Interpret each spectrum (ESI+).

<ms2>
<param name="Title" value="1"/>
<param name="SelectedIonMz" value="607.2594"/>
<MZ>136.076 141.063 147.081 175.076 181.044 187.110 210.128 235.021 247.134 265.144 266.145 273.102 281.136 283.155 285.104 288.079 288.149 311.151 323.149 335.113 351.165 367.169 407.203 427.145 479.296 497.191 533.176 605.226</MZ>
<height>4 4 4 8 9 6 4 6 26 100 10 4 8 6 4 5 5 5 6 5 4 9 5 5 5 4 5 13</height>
<ion>"" "" "C10H11O+" "" "" "" "" "" "" "C15H21O4+" "" "" "" "" "" "" "" "" "C17H23O6+" "" "C15H27O9+" "" "" "C16H27O13+" "" "" "" ""</ion>
</ms2>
Ion C27H43O15+, likely [M+H]+ of C27H42O15; structure open. Estimated probability 0.78. Elutes at 138 s.

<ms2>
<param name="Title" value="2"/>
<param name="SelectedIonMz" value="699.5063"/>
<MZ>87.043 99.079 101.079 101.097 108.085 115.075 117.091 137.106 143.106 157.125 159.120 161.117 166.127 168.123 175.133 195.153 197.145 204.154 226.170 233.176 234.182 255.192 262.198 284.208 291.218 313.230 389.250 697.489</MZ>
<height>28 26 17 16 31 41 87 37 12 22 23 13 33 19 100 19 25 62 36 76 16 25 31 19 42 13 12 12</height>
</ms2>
By mass alone: 143.106 C8H15O2+, 117.091 C6H13O2+, 115.075 C6H11O2+. No confident formula. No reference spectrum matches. Elutes at 466 s.

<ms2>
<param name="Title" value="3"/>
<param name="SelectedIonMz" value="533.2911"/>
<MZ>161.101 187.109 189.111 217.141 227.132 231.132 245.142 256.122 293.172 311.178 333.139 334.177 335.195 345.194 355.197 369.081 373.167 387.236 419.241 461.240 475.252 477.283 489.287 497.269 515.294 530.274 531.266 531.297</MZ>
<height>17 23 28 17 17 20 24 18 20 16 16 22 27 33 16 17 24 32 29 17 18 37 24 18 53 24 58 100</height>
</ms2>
Losses from the precursor: 2 H2O to 497.269. No confident formula. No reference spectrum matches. Elutes at 268 s.

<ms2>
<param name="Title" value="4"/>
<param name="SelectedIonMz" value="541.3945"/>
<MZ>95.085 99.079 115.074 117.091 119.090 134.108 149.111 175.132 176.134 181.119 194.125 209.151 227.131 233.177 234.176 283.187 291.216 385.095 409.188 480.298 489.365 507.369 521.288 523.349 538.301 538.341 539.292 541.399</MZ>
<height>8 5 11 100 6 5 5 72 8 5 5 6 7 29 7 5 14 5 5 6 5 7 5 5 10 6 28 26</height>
<ion>"C7H11+" "" "C6H11O2+" "C6H13O2+" "" "" "" "C9H19O3+" "" "" "" "" "" "" "" "" "C15H31O5+" "" "" "" "" "" "" "" "" "" "" "precursor"</ion>
</ms2>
[M+H]+ of C27H56O10, probably PPG (9), CC(O)COC(C)COC(C)COC(C)COC(C)COC(C)COC(C)COC(C)COC(C)CO. Class: Organooxygen compounds. Estimated probability 0.83. Elutes at 270 s.
Ranked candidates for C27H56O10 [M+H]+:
- PPG (9), CC(O)COC(C)COC(C)COC(C)COC(C)COC(C)COC(C)COC(C)COC(C)CO, p=0.83
- none of these, p=0.17

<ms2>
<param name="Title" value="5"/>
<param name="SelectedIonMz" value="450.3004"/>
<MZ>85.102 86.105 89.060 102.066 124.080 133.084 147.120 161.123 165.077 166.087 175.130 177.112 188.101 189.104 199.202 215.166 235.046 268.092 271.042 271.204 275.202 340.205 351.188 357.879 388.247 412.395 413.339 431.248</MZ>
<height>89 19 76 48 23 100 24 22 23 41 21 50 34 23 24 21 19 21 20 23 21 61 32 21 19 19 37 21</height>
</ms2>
By mass alone: 166.087 C9H12NO2+, 102.066 C3H8N3O+, 89.060 C4H9O2+. Often a marker: 89.060 (polyethylene glycol unit); isomers are possible. No confident formula. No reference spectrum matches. Elutes at 360 s.

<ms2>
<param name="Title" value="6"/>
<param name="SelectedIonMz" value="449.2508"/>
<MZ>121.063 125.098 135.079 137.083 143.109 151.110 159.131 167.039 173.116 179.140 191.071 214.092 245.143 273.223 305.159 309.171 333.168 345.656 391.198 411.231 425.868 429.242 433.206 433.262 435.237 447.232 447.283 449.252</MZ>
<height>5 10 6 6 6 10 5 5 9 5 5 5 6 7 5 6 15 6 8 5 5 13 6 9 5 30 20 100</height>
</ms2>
No confident formula. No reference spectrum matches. Elutes at 245 s.

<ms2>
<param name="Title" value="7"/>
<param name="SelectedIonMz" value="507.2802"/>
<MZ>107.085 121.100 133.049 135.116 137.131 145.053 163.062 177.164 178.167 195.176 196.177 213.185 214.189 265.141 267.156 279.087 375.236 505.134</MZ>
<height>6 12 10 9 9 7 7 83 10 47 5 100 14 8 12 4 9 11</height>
<ion>"C8H11+" "C9H13+" "C5H9O4+" "C10H15+" "" "" "" "C13H21+" "" "" "" "C13H25O2+" "" "" "" "" "C19H35O7+" ""</ion>
</ms2>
Ion C24H43O11+, likely [M+H]+ of C24H42O11; structure open. Estimated probability 0.90. Elutes at 161 s.

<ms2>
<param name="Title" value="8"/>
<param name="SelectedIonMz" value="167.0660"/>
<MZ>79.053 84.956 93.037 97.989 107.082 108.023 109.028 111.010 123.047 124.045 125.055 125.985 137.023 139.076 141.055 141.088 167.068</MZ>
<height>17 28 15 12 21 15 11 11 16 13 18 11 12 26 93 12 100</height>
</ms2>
Losses from the precursor: C2H2O to 125.055. No confident formula. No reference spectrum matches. Elutes at 102 s.

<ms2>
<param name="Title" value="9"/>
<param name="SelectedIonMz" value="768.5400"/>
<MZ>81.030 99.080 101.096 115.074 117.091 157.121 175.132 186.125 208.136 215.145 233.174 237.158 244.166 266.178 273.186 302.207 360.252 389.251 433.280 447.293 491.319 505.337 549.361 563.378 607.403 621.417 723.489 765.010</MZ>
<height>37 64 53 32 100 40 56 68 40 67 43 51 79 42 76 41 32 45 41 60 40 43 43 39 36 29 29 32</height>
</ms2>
By mass alone: 117.091 C6H13O2+, 101.096 C6H13O+. No confident formula. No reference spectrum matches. Elutes at 487 s.

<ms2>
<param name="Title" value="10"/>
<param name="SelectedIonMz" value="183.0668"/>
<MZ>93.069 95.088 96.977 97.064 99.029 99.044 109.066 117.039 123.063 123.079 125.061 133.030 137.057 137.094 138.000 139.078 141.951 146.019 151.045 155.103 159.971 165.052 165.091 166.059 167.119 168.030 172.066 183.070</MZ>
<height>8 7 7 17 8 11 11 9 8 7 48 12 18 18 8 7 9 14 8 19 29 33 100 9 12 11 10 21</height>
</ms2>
Losses from the precursor: C2H2O3 to 109.066. By mass alone: 99.044 C5H7O2+, 97.064 C6H9O+, 93.069 C7H9+. No confident formula. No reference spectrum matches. Elutes at 74 s.

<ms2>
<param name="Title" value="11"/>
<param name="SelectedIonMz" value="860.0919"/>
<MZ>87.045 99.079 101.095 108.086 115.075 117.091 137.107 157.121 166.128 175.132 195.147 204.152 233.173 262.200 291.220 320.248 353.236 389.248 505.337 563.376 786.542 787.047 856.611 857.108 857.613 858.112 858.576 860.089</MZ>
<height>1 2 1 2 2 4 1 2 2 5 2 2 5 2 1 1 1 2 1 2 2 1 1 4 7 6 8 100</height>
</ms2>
By mass alone: 137.107 C8H13N2+, 117.091 C6H13O2+. No confident formula. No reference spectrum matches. Elutes at 501 s.

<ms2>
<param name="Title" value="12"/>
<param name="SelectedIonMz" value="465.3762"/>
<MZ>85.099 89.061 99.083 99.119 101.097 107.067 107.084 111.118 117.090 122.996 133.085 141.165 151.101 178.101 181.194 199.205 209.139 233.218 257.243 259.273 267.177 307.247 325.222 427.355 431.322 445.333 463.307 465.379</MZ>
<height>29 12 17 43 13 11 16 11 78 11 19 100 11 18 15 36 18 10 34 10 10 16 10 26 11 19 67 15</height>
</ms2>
Tentative composition C25H53O7+. A better scan would help confirm this. Elutes at 405 s.

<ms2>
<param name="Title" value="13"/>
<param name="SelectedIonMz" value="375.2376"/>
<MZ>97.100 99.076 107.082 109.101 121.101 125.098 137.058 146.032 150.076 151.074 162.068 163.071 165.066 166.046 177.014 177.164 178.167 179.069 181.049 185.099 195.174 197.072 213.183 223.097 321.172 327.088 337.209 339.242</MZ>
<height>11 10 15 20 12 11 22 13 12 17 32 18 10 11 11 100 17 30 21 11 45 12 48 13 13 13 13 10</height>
<ion>"C7H13+" "" "" "C8H13+" "C9H13+" "" "" "" "" "C9H11O2+" "C10H10O2+•" "" "" "" "" "C13H21+" "" "C10H11O3+" "C9H9O4+" "" "C13H23O+" "" "" "" "" "" "" ""</ion>
</ms2>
Ion C19H35O7+, likely [M+H]+ of C19H34O7; structure open. Estimated probability 0.83. Elutes at 161 s.
Ranked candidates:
- CC1=C(CCC(C)OC2OC(CO)C(O)C(O)C2O)C(C)(C)CC(O)C1 as [M+H]+, p=0.22
- CC(CCC1C(C)CC(=O)CC1(C)C)OC1OC(CO)C(O)C(O)C1O as [M+H]+, p=0.07
- Tsangane L 3-glucoside, CC1=C(CCC(C)O)C(C)(C)CC(OC2OC(CO)C(O)C(O)C2O)C1 as [M+H]+, p=0.06
- CC(O)CCC1C(COC2OC(CO)C(O)C(O)C2O)CC(O)CC1(C)C as [M+H-H2O]+, p=0.03
- none of these, p=0.62

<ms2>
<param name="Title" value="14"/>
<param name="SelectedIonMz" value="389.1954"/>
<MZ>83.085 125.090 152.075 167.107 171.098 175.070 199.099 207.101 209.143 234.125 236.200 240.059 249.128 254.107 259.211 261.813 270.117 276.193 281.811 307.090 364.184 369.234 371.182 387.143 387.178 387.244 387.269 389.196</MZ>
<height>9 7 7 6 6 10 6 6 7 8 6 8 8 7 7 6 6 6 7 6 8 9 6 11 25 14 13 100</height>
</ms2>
Tentative composition C22H29O6+. Elutes at 244 s.

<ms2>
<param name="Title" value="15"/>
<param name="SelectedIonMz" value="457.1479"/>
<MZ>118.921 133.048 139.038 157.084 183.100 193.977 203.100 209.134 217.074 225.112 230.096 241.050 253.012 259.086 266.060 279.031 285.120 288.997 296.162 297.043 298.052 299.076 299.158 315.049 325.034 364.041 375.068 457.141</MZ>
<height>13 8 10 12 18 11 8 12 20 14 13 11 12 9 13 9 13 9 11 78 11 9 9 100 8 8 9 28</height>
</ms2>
Tentative composition C24H25O9+. A better scan would help confirm this. Elutes at 54 s.
